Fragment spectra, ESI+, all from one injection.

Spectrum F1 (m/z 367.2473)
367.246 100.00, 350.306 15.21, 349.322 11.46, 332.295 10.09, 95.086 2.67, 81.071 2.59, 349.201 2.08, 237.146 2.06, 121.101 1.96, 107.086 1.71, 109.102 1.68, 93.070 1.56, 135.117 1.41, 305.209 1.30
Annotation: Ion formula probably C19H36NaO5+. This ion alone may not settle the call. RT = 7.2 min

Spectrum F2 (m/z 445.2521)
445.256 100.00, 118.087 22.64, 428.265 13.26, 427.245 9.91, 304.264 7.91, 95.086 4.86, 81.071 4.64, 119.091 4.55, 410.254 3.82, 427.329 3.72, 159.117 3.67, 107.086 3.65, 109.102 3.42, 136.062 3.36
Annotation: By mass alone: 159.117 C12H15+, 118.087 C5H12NO2+, 109.102 C8H13+, 107.086 C8H11+, 95.086 C7H11+, 81.071 C6H9+. RT = 7.2 min

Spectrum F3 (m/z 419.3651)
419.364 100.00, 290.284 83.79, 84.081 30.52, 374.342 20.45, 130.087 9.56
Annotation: Likely formula C26H46N2O2 ([M+H]+, ion C26H47N2O2+). Likely class: Carboxylic acids and derivatives. Estimated probability 0.82. RT = 7.2 min.
Assigned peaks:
84.081 C5H10N+
130.087 C6H12NO2+
290.284 C20H36N+ (C6H11NO2 lost)
374.342 C25H44NO+ (CH3NO lost)
419.364 precursor
Structure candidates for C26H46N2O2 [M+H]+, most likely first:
CCCCCC=CCC=CCC=CCC=CCCCCNC(CCCCN)C(=O)O (in silico) 0.10
CCCCCC=CCC=CCC=CCC=CCCCCNCCCCC(N)C(=O)O (in silico) 0.07
not listed 0.83

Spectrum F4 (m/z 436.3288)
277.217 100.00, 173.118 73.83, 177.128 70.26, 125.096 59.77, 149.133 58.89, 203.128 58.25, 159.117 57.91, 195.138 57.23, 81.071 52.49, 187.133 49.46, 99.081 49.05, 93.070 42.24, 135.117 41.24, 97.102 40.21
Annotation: Likely formula C22H42O7 ([M+NH4]+, ion C22H46NO7+). Estimated probability 0.85. RT = 7.2 min.
Assigned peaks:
81.071 C6H9+
93.070 C7H9+
97.102 C7H13+
99.081 C6H11O+
125.096 C8H13O+
135.117 C10H15+
149.133 C11H17+
159.117 C12H15+
173.118 C9H17O3+
177.128 C12H17O+
187.133 C10H19O3+
195.138 C12H19O2+
203.128 C10H19O4+

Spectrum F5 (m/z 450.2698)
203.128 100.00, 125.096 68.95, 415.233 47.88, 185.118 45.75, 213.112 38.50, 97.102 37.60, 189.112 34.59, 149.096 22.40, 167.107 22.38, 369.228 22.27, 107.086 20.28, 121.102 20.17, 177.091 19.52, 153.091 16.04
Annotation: Ion formula probably C21H40NO9+. The call may need more than this one scan. Estimated probability 0.53. RT = 7.3 min.
Assigned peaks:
97.102 C7H13+
107.086 C8H11+
121.102 C9H13+
125.096 C8H13O+
149.096 C10H13O+
153.091 C9H13O2+
167.107 C10H15O2+
177.091 C11H13O2+
185.118 C10H17O3+
189.112 C9H17O4+
203.128 C10H19O4+
213.112 C11H17O4+
369.228 C20H33O6+ (CH7NO3 lost)
415.233 C21H35O8+ (H2O + NH3 lost)

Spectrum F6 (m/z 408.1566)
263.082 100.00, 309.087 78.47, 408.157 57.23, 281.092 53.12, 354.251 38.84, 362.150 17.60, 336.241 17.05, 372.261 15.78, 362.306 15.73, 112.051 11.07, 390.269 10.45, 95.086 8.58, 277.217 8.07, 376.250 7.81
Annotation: Ranked ion formulas (unconfirmed): C22H22N3O5+ (score 0.48, explains 60%). Neutral losses: CH2O2 to 362.150. By mass alone: 95.086 C7H11+. RT = 7.3 min

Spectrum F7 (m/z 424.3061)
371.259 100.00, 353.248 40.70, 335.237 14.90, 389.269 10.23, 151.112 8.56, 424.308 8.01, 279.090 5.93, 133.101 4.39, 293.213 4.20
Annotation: [M+NH4]+ of C24H38O5; probably 3-Dehydrocholic acid, CC(CCC(=O)O)C1CCC2C3C(O)CC4CC(=O)CCC4(C)C3CC(O)C12C or a near isomer. Likely class: Steroids and steroid derivatives. Estimated probability 0.81. RT = 7.3 min.
Assigned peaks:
133.101 C10H13+
151.112 C10H15O+
293.213 C18H29O3+ (C6H13NO2 lost)
335.237 C24H31O+ (H11NO4 lost)
353.248 C24H33O2+ (H9NO3 lost)
371.259 C24H35O3+ (2 H2O + NH3 lost)
389.269 C24H37O4+ (H2O + NH3 lost)
424.308 precursor
Structure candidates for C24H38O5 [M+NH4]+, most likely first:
3-Dehydrocholic acid, CC(CCC(=O)O)C1CCC2C3C(O)CC4CC(=O)CCC4(C)C3CC(O)C12C 0.42
6alpha,7alpha-Dihydroxy-3-oxo-5beta-cholan-24-oic Acid, CC(CCC(=O)O)C1CCC2C3C(O)C(O)C4CC(=O)CCC4(C)C3CCC12C 0.06
6beta,12alpha-Dihydroxy-3-oxo-5beta-cholan-24-oic Acid, CC(CCC(=O)O)C1CCC2C3CC(O)C4CC(=O)CCC4(C)C3CC(O)C12C 0.05
CC(CCC(=O)O)C1CCC2C3CCC4CC(O)CC(=O)C4(C)C3CC(O)C12C 0.05
not listed 0.42

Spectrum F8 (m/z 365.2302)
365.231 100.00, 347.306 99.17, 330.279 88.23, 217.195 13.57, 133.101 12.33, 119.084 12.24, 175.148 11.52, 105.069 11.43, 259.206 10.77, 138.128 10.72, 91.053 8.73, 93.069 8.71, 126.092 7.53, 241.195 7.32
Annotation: Ion formula probably C19H34NaO5+. This ion alone may not settle the call. Much of the strong signal is not assigned to this ion. RT = 7.3 min

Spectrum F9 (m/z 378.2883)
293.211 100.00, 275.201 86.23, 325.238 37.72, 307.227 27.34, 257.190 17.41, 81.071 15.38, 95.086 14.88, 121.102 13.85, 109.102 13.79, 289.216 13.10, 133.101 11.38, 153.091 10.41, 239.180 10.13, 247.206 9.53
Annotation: By mass alone: 133.101 C10H13+, 121.102 C9H13+, 109.102 C8H13+, 95.086 C7H11+, 81.071 C6H9+. RT = 7.3 min

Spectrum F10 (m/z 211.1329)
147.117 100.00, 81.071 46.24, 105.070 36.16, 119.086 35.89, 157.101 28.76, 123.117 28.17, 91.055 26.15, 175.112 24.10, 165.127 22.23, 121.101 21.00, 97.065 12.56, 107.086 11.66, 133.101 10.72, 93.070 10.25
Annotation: A weak lead: FA 12:2;O2, C12H20O4, [M+H-H2O]+. Estimated probability 0.50. RT = 7.3 min.
Assigned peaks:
81.071 C6H9+ (C6H10O3 lost)
91.055 C7H7+ (C5H12O3 lost)
93.070 C7H9+ (C5H10O3 lost)
97.065 C6H9O+ (C6H10O2 lost)
105.070 C8H9+ (C4H10O3 lost)
107.086 C8H11+ (C4H8O3 lost)
119.086 C9H11+ (C3H8O3 lost)
121.101 C9H13+ (C3H6O3 lost)
123.117 C9H15+ (C3H4O3 lost)
133.101 C10H13+ (C2H6O3 lost)
147.117 C11H15+ (CH2O2 + H2O lost)
157.101 C12H13+ (3 H2O lost)
165.127 C11H17O+ (CH2O2 lost)
175.112 C12H15O+ (2 H2O lost)

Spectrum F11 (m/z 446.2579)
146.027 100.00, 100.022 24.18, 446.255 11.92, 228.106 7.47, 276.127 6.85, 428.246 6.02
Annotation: Ranked ion formulas (unconfirmed): C22H40NO6S+ (score 0.89, explains 97%). The first would be C22H39NO6S as [M+H]+. Assuming C22H40NO6S+: fragment formulas: 428.246 C22H38NO5S+, 276.127 C12H22NO4S+, 228.106 C11H18NO2S+, 146.027 C5H8NO2S+, 100.022 C4H6NS+. RT = 7.3 min

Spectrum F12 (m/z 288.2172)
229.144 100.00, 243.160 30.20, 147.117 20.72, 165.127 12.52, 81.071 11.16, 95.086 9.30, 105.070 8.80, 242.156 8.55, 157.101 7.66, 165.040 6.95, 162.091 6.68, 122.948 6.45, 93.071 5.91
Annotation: Ion formula probably C15H30NO4+. Estimated probability 0.84. RT = 7.3 min.
Assigned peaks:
81.071 C6H9+
93.071 C7H9+ (C8H21NO4 lost)
95.086 C7H11+ (C8H19NO4 lost)
105.070 C8H9+ (C7H21NO4 lost)
147.117 C11H15+ (C4H15NO4 lost)
157.101 C12H13+ (C3H17NO4 lost)
229.144 C12H21O4+ (C3H9N lost)
243.160 C13H23O4+ (C2H7N lost)

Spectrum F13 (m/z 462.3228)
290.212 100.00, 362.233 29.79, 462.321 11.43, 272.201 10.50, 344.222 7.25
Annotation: Ion formula probably C27H44NO5+. Likely class: Steroids and steroid derivatives. A better scan would help confirm this. Estimated probability 0.86. RT = 7.4 min.
Assigned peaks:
272.201 C18H26NO+ (C9H18O4 lost)
290.212 C18H28NO2+ (C9H16O3 lost)
344.222 C21H30NO3+ (C6H14O2 lost)
362.233 C21H32NO4+ (C6H12O lost)
462.321 precursor

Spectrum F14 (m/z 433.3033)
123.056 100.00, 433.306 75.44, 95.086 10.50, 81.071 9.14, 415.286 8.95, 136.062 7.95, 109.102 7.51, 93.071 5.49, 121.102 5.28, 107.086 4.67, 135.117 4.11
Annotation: Ion formula probably C23H42N2NaO4+. This ion alone may not settle the call. Estimated probability 0.87. RT = 7.4 min.
Assigned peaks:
81.071 C6H9+
93.071 C7H9+
95.086 C7H11+
107.086 C8H11+
109.102 C8H13+
121.102 C9H13+
123.056 C6H7N2O+
135.117 C10H15+
433.306 precursor

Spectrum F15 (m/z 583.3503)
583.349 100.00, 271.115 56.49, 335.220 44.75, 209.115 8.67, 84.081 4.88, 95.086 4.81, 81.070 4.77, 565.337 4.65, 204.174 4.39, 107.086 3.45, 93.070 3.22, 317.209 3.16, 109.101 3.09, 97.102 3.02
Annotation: By mass alone: 109.101 C8H13+, 107.086 C8H11+, 97.102 C7H13+, 95.086 C7H11+, 93.070 C7H9+, 84.081 C5H10N+, 81.070 C6H9+. RT = 7.4 min

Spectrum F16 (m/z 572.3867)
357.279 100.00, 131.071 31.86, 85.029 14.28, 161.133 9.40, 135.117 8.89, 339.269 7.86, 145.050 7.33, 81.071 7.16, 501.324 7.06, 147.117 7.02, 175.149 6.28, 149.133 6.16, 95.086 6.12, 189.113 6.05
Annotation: Ranked ion formulas (unconfirmed): C34H55NO4P+ (score 0.27, explains 96%). By mass alone: 161.133 C12H17+, 149.133 C11H17+, 147.117 C11H15+, 135.117 C10H15+, 131.071 C6H11O3+, 95.086 C7H11+, 85.029 C4H5O2+, 81.071 C6H9+. RT = 7.4 min

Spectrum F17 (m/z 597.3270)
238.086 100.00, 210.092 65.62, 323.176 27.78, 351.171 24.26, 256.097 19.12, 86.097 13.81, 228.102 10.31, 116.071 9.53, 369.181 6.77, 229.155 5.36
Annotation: By mass alone: 116.071 C5H10NO2+, 86.097 C5H12N+. RT = 7.4 min

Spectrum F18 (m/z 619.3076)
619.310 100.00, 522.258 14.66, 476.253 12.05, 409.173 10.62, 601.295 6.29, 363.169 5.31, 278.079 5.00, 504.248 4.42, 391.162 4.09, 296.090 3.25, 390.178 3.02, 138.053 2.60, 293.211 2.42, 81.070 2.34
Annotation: By mass alone: 81.070 C6H9+. RT = 7.4 min

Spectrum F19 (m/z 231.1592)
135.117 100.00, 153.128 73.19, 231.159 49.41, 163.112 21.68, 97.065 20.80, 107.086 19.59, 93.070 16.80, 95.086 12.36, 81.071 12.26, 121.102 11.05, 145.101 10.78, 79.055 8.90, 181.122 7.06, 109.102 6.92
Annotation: Tentatively 11-methoxy-11-oxoundecanoic acid, COC(=O)CCCCCCCCCC(=O)O or a related isomer (C12H22O4, [M+H]+). Estimated probability 0.51. RT = 7.4 min.
Assigned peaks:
79.055 C6H7+ (C6H16O4 lost)
81.071 C6H9+ (C6H14O4 lost)
93.070 C7H9+ (C5H14O4 lost)
95.086 C7H11+ (C5H12O4 lost)
97.065 C6H9O+ (C6H14O3 lost)
107.086 C8H11+ (C4H12O4 lost)
109.102 C8H13+ (C4H10O4 lost)
121.102 C9H13+ (C3H10O4 lost)
135.117 C10H15+ (C2H8O4 lost)
145.101 C11H13+ (CH10O4 lost)
153.128 C10H17O+ (C2H6O3 lost)
163.112 C11H15O+ (CH8O3 lost)
181.122 C11H17O2+ (CH6O2 lost)
231.159 precursor
Structure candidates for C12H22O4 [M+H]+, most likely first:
11-methoxy-11-oxoundecanoic acid, COC(=O)CCCCCCCCCC(=O)O 0.17
Dodecanedioic acid, O=C(O)CCCCCCCCCCC(=O)O 0.13
not listed 0.70

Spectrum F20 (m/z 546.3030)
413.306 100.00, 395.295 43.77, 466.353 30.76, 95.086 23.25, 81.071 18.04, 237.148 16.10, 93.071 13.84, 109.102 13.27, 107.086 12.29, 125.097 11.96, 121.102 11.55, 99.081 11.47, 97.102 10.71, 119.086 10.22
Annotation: By mass alone: 125.097 C8H13O+, 121.102 C9H13+, 119.086 C9H11+, 109.102 C8H13+, 107.086 C8H11+, 99.081 C6H11O+, 97.102 C7H13+, 95.086 C7H11+, 93.071 C7H9+, 81.071 C6H9+. RT = 7.4 min

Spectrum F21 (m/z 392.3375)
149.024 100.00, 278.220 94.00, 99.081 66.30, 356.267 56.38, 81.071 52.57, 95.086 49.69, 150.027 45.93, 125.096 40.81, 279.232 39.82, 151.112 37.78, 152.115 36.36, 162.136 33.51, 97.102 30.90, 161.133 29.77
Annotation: By mass alone: 161.133 C12H17+, 125.096 C8H13O+, 99.081 C6H11O+, 97.102 C7H13+, 95.086 C7H11+, 81.071 C6H9+. RT = 7.4 min

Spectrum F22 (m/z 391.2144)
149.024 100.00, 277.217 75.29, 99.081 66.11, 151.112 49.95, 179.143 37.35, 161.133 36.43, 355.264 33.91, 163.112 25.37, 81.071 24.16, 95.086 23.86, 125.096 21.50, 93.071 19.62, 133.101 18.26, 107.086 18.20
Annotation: Ranked ion formulas (unconfirmed): C21H32N2O3P+ (score 0.21, explains 95%). By mass alone: 161.133 C12H17+, 133.101 C10H13+, 125.096 C8H13O+, 107.086 C8H11+, 99.081 C6H11O+, 95.086 C7H11+, 93.071 C7H9+, 81.071 C6H9+. RT = 7.5 min

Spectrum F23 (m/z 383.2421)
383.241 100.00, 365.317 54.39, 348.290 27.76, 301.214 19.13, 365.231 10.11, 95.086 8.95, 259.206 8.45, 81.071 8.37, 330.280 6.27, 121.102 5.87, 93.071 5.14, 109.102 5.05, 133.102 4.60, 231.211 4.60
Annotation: Neutral losses: H2O to 365.231. By mass alone: 133.102 C10H13+, 121.102 C9H13+, 109.102 C8H13+, 95.086 C7H11+, 93.071 C7H9+, 81.071 C6H9+. RT = 7.5 min

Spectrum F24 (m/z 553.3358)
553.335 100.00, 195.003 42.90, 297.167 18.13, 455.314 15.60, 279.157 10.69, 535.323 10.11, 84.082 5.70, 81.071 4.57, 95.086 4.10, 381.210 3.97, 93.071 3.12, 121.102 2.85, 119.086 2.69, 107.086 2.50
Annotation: By mass alone: 121.102 C9H13+, 119.086 C9H11+, 107.086 C8H11+, 95.086 C7H11+, 93.071 C7H9+, 84.082 C5H10N+, 81.071 C6H9+. RT = 7.5 min

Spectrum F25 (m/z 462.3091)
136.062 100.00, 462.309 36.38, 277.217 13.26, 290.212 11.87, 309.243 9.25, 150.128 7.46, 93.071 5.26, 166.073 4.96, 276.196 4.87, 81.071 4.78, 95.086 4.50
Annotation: By mass alone: 150.128 C10H16N+, 93.071 C7H9+. RT = 7.5 min

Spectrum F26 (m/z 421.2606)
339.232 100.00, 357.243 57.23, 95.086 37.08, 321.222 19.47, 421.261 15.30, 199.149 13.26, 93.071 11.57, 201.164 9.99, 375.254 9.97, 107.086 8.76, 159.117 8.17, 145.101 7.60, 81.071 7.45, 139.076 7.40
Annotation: Likely formula C24H36O6 ([M+H]+, ion C24H37O6+). Likely class: Steroids and steroid derivatives. Estimated probability 0.89. RT = 7.5 min.
Assigned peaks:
81.071 C6H9+
93.071 C7H9+
95.086 C7H11+
107.086 C8H11+
139.076 C8H11O2+
145.101 C11H13+
159.117 C12H15+
199.149 C15H19+
201.164 C15H21+
321.222 C23H29O+ (CH8O5 lost)
339.232 C23H31O2+ (CH6O4 lost)
357.243 C23H33O3+ (CH2O2 + H2O lost)
375.254 C23H35O4+ (CH2O2 lost)
421.261 precursor

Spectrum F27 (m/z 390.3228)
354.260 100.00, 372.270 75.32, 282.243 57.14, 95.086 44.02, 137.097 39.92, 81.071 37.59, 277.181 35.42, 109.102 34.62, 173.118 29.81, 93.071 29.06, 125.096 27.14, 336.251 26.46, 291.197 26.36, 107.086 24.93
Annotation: By mass alone: 173.118 C9H17O3+, 137.097 C9H13O+, 125.096 C8H13O+, 109.102 C8H13+, 107.086 C8H11+, 95.086 C7H11+, 93.071 C7H9+, 81.071 C6H9+. RT = 7.5 min

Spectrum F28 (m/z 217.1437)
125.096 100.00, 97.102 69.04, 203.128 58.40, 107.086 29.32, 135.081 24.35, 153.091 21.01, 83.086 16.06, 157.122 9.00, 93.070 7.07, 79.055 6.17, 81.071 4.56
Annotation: Likely Dimethyl azelate, COC(=O)CCCCCCCC(=O)OC (C11H20O4, [M+H]+). Estimated probability 0.71. RT = 7.6 min.
Assigned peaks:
79.055 C6H7+ (C5H14O4 lost)
81.071 C6H9+ (C5H12O4 lost)
83.086 C6H11+ (C5H10O4 lost)
93.070 C7H9+ (C4H12O4 lost)
97.102 C7H13+ (C4H8O4 lost)
107.086 C8H11+ (C3H10O4 lost)
125.096 C8H13O+ (C3H8O3 lost)
135.081 C9H11O+ (C2H10O3 lost)
153.091 C9H13O2+ (C2H8O2 lost)
157.122 C9H17O2+ (C2H4O2 lost)
203.128 C10H19O4+ (CH2 lost)
Structure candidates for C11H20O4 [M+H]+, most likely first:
Dimethyl azelate, COC(=O)CCCCCCCC(=O)OC 0.71
10-Methoxy-10-oxodecanoic acid, COC(=O)CCCCCCCCC(=O)O 0.04
not listed 0.25

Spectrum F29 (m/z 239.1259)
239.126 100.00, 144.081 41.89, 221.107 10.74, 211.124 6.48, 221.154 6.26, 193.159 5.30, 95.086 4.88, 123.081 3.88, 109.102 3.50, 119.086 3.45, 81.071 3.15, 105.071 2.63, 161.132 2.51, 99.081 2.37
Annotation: Ion formula C11H20NaO4+; adduct and structure open. This ion alone may not settle the call. RT = 7.6 min

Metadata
Organism or sample type: Mus musculus
MS platform: Q Exactive
Preparation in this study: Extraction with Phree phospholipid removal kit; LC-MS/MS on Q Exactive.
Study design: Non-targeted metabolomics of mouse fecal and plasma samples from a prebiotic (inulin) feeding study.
This injection: extract: Phree phospholipid removal kit; material: feces; treatment: inulin prebiotic
Data set: Plasma and Fecal Samples
